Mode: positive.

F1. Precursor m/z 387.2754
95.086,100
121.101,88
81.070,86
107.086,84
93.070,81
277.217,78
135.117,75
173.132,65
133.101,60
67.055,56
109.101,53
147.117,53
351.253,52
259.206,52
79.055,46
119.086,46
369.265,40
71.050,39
Mass differences fit H2O to 369.265, 2 H2O to 351.253. Small ions: 121.101 C9H13+, 107.086 C8H11+, 95.086 C7H11+, 93.070 C7H9+, 81.070 C6H9+. Formula candidates: C22H35N4O2+ 0.13. Eluted at 9.2 min.

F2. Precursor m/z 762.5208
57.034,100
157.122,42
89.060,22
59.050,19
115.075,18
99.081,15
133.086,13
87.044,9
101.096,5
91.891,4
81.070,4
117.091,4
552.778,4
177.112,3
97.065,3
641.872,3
Small ions: 157.122 C9H17O2+, 115.075 C6H11O2+, 89.060 C4H9O2+, 59.050 C3H7O+, 57.034 C3H5O+. Often a marker: 89.060 (polyethylene glycol unit); isomers are possible. Eluted at 9.2 min.

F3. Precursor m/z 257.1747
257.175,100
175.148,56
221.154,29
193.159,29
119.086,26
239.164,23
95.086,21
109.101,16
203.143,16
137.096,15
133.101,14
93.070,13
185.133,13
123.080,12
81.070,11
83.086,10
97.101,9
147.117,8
Mass differences fit H2O to 239.164, 2 H2O to 221.154, 3 H2O to 203.143, CH2O2 + H2O to 193.159. Tentatively the lipid FA 14:2;O2 (C14H24O4, [M+H]+). Confidence 0.66. Eluted at 9.2 min.

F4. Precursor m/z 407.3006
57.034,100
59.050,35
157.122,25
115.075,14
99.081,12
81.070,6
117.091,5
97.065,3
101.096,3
[M+H]+ of C21H42O7; best candidate, uncertain: C=CCOCC(C)OCC(C)OCC(C)OCC(C)OCC(C)OCC(C)O. Confidence 0.55. Eluted at 9.5 min.
Chance of each structure for C21H42O7 [M+H]+: C=CCOCC(C)OCC(C)OCC(C)OCC(C)OCC(C)OCC(C)O, p=55%; not listed, p=45%

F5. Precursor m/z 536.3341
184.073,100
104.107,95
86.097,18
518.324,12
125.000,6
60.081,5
Mass differences fit H2O to 518.324. Fragment formulas: 518.324 C26H49NO7P+, 184.073 C5H15NO4P+, 125.000 C2H6O4P+, 104.107 C5H14NO+, 86.097 C5H12N+, 60.081 C3H10N+. Tentatively the lipid LPC 18:2;O (C26H50NO8P, [M+H]+). Confidence 0.95. Eluted at 9.4 min.

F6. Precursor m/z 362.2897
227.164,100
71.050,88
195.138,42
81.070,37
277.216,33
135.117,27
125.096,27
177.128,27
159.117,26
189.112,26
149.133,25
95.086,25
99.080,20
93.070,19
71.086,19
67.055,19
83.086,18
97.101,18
Fragments: 195.138 C12H19O2+, 81.070 C6H9+, 71.050 C4H7O+. Likely formula C19H36O5 ([M+NH4]+, ion C19H40NO5+). Class: Fatty Acyls. Confidence 0.96. Eluted at 9.1 min.

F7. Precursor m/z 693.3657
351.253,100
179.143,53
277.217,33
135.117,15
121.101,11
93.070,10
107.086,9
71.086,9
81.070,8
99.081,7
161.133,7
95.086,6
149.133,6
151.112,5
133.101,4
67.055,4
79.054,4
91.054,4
Ion formula probably C33H57O15+. Confidence 0.63. Eluted at 9.3 min.

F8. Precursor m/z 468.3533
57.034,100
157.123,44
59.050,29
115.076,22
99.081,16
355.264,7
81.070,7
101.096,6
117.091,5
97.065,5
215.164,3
Likely formula C23H46O8 ([M+NH4]+, ion C23H50NO8+). Class: Organooxygen compounds. Confidence 0.82. Eluted at 9.4 min.

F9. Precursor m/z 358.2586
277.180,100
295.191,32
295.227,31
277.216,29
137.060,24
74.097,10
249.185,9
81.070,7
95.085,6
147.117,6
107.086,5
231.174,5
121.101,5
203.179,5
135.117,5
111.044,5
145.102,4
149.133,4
Fragment formulas: 295.227 C18H31O3+, 295.191 C17H27O4+, 277.180 C17H25O3+. [M+NH4]+ of C19H32O5; a weak lead is COC(=O)CCCCCCCCCCC1(OC)OC(=O)C(C)=C1C or something close to it. Confidence 0.56. Eluted at 9.5 min.
Chance of each structure for C19H32O5 [M+NH4]+: COC(=O)CCCCCCCCCCC1(OC)OC(=O)C(C)=C1C, p=56%; COC1(OC)CC(=O)C(CCCCCCCCCCO)=C(C)C1=O, p=4%; not listed, p=40%

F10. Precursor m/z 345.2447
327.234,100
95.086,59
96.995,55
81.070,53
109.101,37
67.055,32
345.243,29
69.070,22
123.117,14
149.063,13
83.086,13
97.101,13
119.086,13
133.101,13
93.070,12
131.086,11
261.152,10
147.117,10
Mass differences fit H2O to 327.234. Ion formula probably C22H33O3+. Confidence 0.80. Eluted at 9.3 min.

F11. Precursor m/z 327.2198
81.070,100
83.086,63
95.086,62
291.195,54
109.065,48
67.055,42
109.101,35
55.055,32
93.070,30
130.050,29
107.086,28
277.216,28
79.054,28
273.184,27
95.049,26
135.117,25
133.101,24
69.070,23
Small ions: 109.065 C7H9O+, 95.086 C7H11+, 83.086 C6H11+, 81.070 C6H9+, 67.055 C5H7+. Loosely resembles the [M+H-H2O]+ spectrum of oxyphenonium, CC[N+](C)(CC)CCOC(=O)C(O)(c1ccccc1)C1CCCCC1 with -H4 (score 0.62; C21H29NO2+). Eluted at 9.1 min.

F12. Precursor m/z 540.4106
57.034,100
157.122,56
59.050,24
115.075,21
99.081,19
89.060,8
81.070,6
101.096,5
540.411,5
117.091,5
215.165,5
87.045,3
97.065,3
Assigned ions: 157.122 C9H17O2+, 57.034 C3H5O+. Likely formula C27H54O9 ([M+NH4]+, ion C27H58NO9+). Confidence 0.89. Eluted at 9.4 min.
Chance of each structure for C27H54O9 [M+NH4]+: C=CCOCC(C)OCC(C)OCC(C)OCC(C)OCC(C)OCC(C)OCC(C)OCC(C)O (in silico), p=19%; C=CCOC(C)COC(C)COC(C)COC(C)COC(C)COC(C)COC(C)COC(C)CO (in silico), p=3%; not listed, p=78%

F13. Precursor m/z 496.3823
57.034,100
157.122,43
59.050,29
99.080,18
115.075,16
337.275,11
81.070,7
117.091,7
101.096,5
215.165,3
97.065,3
Small ions: 157.122 C9H17O2+, 115.075 C6H11O2+, 99.080 C6H11O+, 59.050 C3H7O+, 57.034 C3H5O+. Formula candidates: C29H54NO3S+ 0.81. The first would be C29H53NO3S as [M+H]+. Eluted at 9.5 min.

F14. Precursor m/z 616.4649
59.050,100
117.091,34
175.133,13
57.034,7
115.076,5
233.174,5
Assigned ions: 175.133 C9H19O3+, 117.091 C6H13O2+, 59.050 C3H7O+, 57.034 C3H5O+. [M+NH4]+ of C30H62O11, probably PPG (10), CC(O)COC(C)COC(C)COC(C)COC(C)COC(C)COC(C)COC(C)COC(C)COC(C)CO. Confidence 0.81. Eluted at 9.4 min.
Chance of each structure for C30H62O11 [M+NH4]+: PPG (10), CC(O)COC(C)COC(C)COC(C)COC(C)COC(C)COC(C)COC(C)COC(C)COC(C)CO, p=81%; CC(O)COC(C)COC(C)COC(C)COC(C)COCC(C)OCC(C)OCC(C)OCC(C)OCC(C)O, p=6%; not listed, p=13%

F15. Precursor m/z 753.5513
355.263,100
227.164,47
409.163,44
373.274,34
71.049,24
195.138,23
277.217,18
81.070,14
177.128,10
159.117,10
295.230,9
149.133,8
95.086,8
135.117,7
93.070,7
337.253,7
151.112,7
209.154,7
Small ions: 159.117 C12H15+, 149.133 C11H17+, 95.086 C7H11+, 81.070 C6H9+, 71.049 C4H7O+. Eluted at 9.4 min.

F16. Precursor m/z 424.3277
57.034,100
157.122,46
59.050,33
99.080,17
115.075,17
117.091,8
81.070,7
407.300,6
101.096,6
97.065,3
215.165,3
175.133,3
[M+NH4]+ of C21H42O7; a weak lead is C=CCOCC(C)OCC(C)OCC(C)OCC(C)OCC(C)OCC(C)O or something close to it. Confidence 0.51. Eluted at 9.4 min.
Chance of each structure for C21H42O7 [M+NH4]+: C=CCOCC(C)OCC(C)OCC(C)OCC(C)OCC(C)OCC(C)O, p=47%; C=CCOC(C)COC(C)COC(C)COC(C)COC(C)COC(C)CO (in silico), p=3%; not listed, p=50%

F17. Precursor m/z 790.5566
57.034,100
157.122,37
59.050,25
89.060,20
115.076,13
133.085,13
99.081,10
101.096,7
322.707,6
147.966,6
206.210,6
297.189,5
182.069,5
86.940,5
Peaks explained: 157.122 C9H17O2+, 89.060 C4H9O2+, 59.050 C3H7O+, 57.034 C3H5O+. Likely formula C38H76O15 ([M+NH4]+, ion C38H80NO15+). Confidence 0.81. Eluted at 9.2 min.

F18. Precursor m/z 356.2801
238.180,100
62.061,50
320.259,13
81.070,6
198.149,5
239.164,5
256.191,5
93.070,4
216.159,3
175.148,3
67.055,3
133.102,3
Mass differences fit 2 H2O to 320.259. Tentatively the lipid NAE 18:2;O2 (C20H37NO4, [M+H]+). Confidence 0.69. Eluted at 9.1 min.

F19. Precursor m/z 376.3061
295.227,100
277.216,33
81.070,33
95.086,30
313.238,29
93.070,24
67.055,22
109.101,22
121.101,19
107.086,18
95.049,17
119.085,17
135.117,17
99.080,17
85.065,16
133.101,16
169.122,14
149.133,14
Ion formula probably C20H42NO5+. This scan alone may not settle the call. Confidence 0.89. Eluted at 9.1 min.
Chance of each structure for C20H38O5 [M+NH4]+: ethyl 11-(2-butyl-1,3-dioxolan-2-yl)-3-hydroxyundecanoate, CCCCC1(CCCCCCCCC(O)CC(=O)OCC)OCCO1, p=11%; ethyl 3-hydroxy-10-(2-pentyl-1,3-dioxolan-2-yl)decanoate, CCCCCC1(CCCCCCCC(O)CC(=O)OCC)OCCO1, p=7%; 9,13-dihydroxy-12-ethoxy-10-octadecenoic acid, CCCCCC(O)C(C=CC(O)CCCCCCCC(=O)O)OCC, p=3%; not listed, p=79%

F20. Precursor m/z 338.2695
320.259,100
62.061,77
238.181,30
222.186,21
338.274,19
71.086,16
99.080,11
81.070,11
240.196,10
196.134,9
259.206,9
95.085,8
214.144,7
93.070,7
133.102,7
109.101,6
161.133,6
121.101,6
Mass differences fit H2O to 320.259. Tentatively the lipid NAE 18:3;O (C20H35NO3, [M+H]+). Confidence 0.68. Eluted at 9.2 min.

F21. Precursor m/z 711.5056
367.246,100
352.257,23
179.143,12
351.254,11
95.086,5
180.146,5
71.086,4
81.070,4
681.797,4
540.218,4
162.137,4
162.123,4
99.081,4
Ion formula probably C38H72NaO10+. Another ion of the same compound would help confirm this. Confidence 0.66. Eluted at 9.3 min.

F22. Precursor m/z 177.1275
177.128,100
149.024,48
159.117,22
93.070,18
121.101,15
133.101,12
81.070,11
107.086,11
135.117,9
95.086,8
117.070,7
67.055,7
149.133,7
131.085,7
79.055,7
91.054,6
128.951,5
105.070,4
Mass differences fit H2O to 159.117, CO to 149.133, C2H2O to 135.117, C2H6O to 131.085. Peaks explained: 159.117 C12H15+, 121.101 C9H13+, 93.070 C7H9+. Composition C12H17O+; not identified further. Confidence 1.00. Eluted at 9.3 min.

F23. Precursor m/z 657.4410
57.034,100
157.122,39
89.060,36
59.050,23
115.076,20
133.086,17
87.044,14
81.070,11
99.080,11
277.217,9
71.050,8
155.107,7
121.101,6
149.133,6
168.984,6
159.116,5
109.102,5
Formula candidates: C32H65O13+ 0.54. The first would be C32H64O13 as [M+H]+. Assuming C32H65O13+: fragment formulas: 157.122 C9H17O2+, 133.086 C6H13O3+, 115.076 C6H11O2+, 89.060 C4H9O2+, 59.050 C3H7O+, 57.034 C3H5O+. Eluted at 9.1 min.

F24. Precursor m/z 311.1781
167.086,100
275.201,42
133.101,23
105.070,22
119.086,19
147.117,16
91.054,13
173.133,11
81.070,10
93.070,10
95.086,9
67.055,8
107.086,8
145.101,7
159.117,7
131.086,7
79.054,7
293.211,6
Mass differences fit HCl to 275.201. Small ions: 147.117 C11H15+, 133.101 C10H13+, 119.086 C9H11+, 105.070 C8H9+, 91.054 C7H7+. Eluted at 9.3 min.

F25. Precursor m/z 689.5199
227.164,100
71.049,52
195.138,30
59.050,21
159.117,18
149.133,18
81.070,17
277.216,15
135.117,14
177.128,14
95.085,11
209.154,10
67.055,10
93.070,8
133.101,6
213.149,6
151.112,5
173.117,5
Fragment formulas: 227.164 C13H23O3+, 195.138 C12H19O2+, 159.117 C12H15+, 149.133 C11H17+, 71.049 C4H7O+, 59.050 C3H7O+. Ion formula probably C38H73O10+. Confidence 0.75. Eluted at 9.4 min.

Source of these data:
Acquired on: Q Exactive
Sample metadata: method: reverse phase C18, positive ESI, Q Exactive; extract: methanol-water 1:1; material: Burger
Title: Burger ingredients common human diet
MassIVE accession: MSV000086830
